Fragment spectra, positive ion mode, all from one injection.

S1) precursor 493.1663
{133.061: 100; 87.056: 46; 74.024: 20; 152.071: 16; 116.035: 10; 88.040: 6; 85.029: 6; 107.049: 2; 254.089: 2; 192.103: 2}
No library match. No formula scored well. Low-mass fragments fit 152.071 C8H10NO2+, 116.035 C4H6NO3+, 87.056 C3H7N2O+. Energy setting: 27.5.

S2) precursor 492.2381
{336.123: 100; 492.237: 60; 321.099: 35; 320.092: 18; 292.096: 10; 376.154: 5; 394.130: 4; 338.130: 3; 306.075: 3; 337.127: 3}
Best ion formula, uncertain: C29H34NO6+. Energy setting: 27.5.

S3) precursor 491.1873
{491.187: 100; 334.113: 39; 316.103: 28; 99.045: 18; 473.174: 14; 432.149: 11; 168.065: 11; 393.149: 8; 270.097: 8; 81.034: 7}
Likely calcium adduct ion: CaC14H35N4O12+. Energy setting: 27.5.

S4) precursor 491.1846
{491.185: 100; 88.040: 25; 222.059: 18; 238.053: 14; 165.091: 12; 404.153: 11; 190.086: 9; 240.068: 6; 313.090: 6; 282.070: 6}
Likely calcium adduct ion: CaC18H35N4O7S+. Energy setting: 27.5.

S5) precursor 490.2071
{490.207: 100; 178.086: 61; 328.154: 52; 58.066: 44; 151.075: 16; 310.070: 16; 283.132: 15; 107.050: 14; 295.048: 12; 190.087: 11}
Ion C25H32NO9+, likely [M+H]+ of C25H31NO9; structure open. Energy setting: 27.5.

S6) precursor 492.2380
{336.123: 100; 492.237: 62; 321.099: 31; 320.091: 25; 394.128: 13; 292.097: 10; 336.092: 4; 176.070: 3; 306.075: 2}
Best ion formula, uncertain: C29H34NO6+. Energy setting: 27.5.

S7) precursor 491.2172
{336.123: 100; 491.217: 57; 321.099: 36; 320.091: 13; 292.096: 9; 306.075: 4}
Ion C28H31N2O6+, likely [M]+ of C28H31N2O6; structure open. Energy setting: 27.5.

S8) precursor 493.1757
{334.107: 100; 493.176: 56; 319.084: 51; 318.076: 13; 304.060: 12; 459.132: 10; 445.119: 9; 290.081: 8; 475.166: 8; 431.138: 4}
Best ion formula, uncertain: C30H25N2O5+. Energy setting: 27.5.

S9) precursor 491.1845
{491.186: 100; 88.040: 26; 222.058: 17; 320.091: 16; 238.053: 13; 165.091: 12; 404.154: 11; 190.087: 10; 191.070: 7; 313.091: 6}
Likely calcium adduct ion: CaC18H35N4O7S+. Energy setting: 27.5.

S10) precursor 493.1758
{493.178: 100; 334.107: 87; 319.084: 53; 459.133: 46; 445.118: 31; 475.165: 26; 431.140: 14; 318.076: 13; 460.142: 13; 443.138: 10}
Fragment formulas: 459.133 C29H19N2O4+, 445.118 C28H17N2O4+, 334.107 C20H16NO4+. Best ion formula, uncertain: C30H25N2O5+. Energy setting: 27.5.

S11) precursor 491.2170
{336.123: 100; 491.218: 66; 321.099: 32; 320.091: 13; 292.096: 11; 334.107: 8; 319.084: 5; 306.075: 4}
Ion C28H31N2O6+, likely [M]+ of C28H31N2O6; structure open. Energy setting: 27.5.

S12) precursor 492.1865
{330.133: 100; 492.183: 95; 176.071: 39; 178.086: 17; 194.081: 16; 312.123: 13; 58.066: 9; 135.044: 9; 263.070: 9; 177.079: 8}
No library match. No formula scored well. Losses from the precursor: C6H10O5 to 330.133, C6H12O6 to 312.123. Energy setting: 27.5.

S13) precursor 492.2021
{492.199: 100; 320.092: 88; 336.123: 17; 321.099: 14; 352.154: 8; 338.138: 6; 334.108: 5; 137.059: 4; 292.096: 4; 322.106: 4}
Peaks explained: 352.154 C21H22NO4+, 338.138 C20H20NO4+, 336.123 C20H18NO4+, 320.092 C19H14NO4+. Best ion formula, uncertain: C28H30NO7+. Energy setting: 27.5.

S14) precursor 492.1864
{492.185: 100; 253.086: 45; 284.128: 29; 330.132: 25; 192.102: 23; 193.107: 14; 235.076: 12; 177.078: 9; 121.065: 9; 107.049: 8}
Peaks explained: 284.128 C17H18NO3+, 253.086 C16H13O3+, 193.107 C8H17O5+, 192.102 C11H14NO2+. Best ion formula, uncertain: C24H30NO10+. Energy setting: 27.5.

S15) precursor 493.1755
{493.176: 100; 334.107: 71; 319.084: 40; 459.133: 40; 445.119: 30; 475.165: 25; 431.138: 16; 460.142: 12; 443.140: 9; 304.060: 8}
Best ion formula, uncertain: C30H25N2O5+. Energy setting: 27.5.

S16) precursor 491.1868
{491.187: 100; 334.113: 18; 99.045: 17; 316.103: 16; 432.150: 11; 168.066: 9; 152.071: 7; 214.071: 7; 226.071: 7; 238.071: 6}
Likely calcium adduct ion: CaC14H35N4O12+. Energy setting: 27.5.

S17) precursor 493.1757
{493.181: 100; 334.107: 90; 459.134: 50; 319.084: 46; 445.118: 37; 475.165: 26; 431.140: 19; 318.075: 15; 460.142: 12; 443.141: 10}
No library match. Ranked ion formulas (unconfirmed): C30H25N2O5+ (score 0.74, explains 91%). Losses from the precursor: H2O to 475.165. Energy setting: 27.5.

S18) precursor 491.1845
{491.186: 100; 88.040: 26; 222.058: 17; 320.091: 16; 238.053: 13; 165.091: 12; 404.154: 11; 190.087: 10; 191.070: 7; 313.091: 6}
Likely calcium adduct ion: CaC18H35N4O7S+. Energy setting: 27.5.

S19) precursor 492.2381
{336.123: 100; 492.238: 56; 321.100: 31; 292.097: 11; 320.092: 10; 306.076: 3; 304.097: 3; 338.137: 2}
Peaks explained: 336.123 C20H18NO4+, 320.092 C19H14NO4+, 292.097 C18H14NO3+. Best ion formula, uncertain: C29H34NO6+. Energy setting: 27.5.

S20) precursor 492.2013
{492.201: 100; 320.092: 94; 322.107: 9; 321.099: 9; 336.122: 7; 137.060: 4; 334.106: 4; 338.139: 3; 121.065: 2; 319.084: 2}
Fragments: 336.122 C20H18NO4+, 322.107 C19H16NO4+, 320.092 C19H14NO4+, 137.060 C8H9O2+. Best ion formula, uncertain: C28H30NO7+. Energy setting: 27.5.

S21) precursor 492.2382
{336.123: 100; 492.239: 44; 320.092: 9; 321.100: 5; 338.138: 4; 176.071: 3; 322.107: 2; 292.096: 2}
Peaks explained: 336.123 C20H18NO4+, 320.092 C19H14NO4+. Best ion formula, uncertain: C29H34NO6+. Energy setting: 27.5.

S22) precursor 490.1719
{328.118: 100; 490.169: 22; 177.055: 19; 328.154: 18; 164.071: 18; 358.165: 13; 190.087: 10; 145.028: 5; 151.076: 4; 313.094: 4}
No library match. Ranked ion formulas (unconfirmed): C24H28NO10+ (score 0.58, explains 95%). Top candidate: [M+NH4]+ of C24H24O10. Assuming C24H28NO10+: fragments: 328.154 C19H22NO4+, 328.118 C18H18NO5+, 177.055 C10H9O3+. Losses from the precursor: C6H10O5 to 328.118. Energy setting: 27.5.

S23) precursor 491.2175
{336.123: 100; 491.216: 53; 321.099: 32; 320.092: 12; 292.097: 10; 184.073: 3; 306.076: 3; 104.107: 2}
Fragment formulas: 336.123 C20H18NO4+, 320.092 C19H14NO4+, 292.097 C18H14NO3+. Ion C28H31N2O6+, likely [M]+ of C28H31N2O6; structure open. Energy setting: 27.5.

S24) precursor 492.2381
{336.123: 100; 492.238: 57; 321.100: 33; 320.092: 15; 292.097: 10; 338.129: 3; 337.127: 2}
Best ion formula, uncertain: C29H34NO6+. Energy setting: 27.5.

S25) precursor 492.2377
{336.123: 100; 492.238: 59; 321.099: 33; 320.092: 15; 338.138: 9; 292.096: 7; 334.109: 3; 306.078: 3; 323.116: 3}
Main product ions: 338.138 C20H20NO4+, 336.123 C20H18NO4+, 320.092 C19H14NO4+, 292.096 C18H14NO3+. Best ion formula, uncertain: C29H34NO6+. Energy setting: 27.5.

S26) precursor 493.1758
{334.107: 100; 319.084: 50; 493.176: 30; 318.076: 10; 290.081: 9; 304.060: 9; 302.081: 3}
Fragments: 334.107 C20H16NO4+, 318.076 C19H12NO4+, 290.081 C18H12NO3+. Best ion formula, uncertain: C30H25N2O5+. Energy setting: 27.5.

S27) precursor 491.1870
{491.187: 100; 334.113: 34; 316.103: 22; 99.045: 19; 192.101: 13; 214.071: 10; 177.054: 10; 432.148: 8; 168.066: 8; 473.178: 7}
Likely calcium adduct ion: CaC14H35N4O12+. Energy setting: 27.5.

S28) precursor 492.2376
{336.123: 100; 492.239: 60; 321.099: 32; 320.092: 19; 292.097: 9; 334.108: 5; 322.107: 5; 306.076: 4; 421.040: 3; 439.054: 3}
Fragment formulas: 336.123 C20H18NO4+, 334.108 C20H16NO4+, 322.107 C19H16NO4+, 320.092 C19H14NO4+, 292.097 C18H14NO3+. Best ion formula, uncertain: C29H34NO6+. Energy setting: 27.5.

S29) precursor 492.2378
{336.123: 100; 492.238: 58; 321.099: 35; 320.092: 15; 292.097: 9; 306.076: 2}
Fragments: 336.123 C20H18NO4+, 320.092 C19H14NO4+, 292.097 C18H14NO3+. Best ion formula, uncertain: C29H34NO6+. Energy setting: 27.5.

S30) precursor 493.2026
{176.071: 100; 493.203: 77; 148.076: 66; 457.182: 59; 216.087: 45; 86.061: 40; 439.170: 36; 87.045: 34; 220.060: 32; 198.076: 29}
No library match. Ranked ion formulas (unconfirmed): C20H33N2O12+ (score 0.87, explains 96%). Top candidate: [M+H]+ of C20H32N2O12. Assuming C20H33N2O12+: main product ions: 457.182 C20H29N2O10+, 439.170 C20H27N2O9+, 216.087 C9H14NO5+, 176.071 C10H10NO2+, 148.076 C9H10NO+, 86.061 C4H8NO+. Losses from the precursor: 2 H2O to 457.182, 3 H2O to 439.170. Energy setting: 27.5.

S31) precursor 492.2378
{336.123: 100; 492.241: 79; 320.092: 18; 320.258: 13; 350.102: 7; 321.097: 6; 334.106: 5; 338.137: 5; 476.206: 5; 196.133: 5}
Fragment formulas: 350.102 C20H16NO5+, 336.123 C20H18NO4+, 320.092 C19H14NO4+. Best ion formula, uncertain: C29H34NO6+. Energy setting: 27.5.

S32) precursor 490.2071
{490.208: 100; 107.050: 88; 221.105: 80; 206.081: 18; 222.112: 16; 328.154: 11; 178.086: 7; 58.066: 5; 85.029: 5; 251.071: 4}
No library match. Ranked ion formulas (unconfirmed): C25H32NO9+ (score 0.87, explains 93%). Losses from the precursor: C6H10O5 to 328.154. Low-mass fragments fit 107.050 C7H7O+, 85.029 C4H5O2+. Energy setting: 27.5.

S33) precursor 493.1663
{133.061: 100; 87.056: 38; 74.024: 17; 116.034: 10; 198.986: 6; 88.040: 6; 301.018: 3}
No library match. Ranked ion formulas (unconfirmed): C19H29N2O13+ (score 0.59, explains 70%). Top candidate: [M+H]+ of C19H28N2O13. Low-mass fragments fit 116.034 C4H6NO3+, 87.056 C3H7N2O+. Energy setting: 27.5.

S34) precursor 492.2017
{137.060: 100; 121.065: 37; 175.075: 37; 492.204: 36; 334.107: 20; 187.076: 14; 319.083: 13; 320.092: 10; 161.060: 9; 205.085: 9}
Fragments: 334.107 C20H16NO4+, 175.075 C11H11O2+, 137.060 C8H9O2+, 121.065 C8H9O+. Best ion formula, uncertain: C28H30NO7+. Energy setting: 27.5.

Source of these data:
Study organism: Coptis chinensis
Instrument: Q Exactive
Dataset: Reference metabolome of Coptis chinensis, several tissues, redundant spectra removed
